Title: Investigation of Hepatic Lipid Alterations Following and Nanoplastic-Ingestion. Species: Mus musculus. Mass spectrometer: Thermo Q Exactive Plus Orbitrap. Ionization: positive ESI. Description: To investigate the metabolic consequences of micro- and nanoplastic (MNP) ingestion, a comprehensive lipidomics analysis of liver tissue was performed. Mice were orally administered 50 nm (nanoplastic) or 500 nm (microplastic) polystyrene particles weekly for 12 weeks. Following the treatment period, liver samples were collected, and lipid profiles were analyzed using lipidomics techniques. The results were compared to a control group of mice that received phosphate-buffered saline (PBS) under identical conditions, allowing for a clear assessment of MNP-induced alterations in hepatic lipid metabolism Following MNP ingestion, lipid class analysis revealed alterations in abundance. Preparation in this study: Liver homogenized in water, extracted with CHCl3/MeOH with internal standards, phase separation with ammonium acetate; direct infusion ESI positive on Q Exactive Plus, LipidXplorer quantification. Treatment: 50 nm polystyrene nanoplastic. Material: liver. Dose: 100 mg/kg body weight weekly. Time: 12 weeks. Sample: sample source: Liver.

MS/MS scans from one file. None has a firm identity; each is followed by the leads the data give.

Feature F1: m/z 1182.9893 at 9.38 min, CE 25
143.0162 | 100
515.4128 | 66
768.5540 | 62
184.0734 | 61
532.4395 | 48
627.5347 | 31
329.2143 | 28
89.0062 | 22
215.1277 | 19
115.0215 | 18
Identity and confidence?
Formula: undetermined. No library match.

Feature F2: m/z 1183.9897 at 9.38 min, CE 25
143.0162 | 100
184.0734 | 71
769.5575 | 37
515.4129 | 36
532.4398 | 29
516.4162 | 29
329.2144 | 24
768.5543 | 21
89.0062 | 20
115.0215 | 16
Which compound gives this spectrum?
Formula: undetermined. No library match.

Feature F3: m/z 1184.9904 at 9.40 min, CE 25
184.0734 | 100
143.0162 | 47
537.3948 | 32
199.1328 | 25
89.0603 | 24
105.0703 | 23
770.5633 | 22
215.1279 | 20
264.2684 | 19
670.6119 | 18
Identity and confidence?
Small ions: 105.0703 C8H9+, 89.0603 C4H9O2+. Formula: undetermined. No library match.
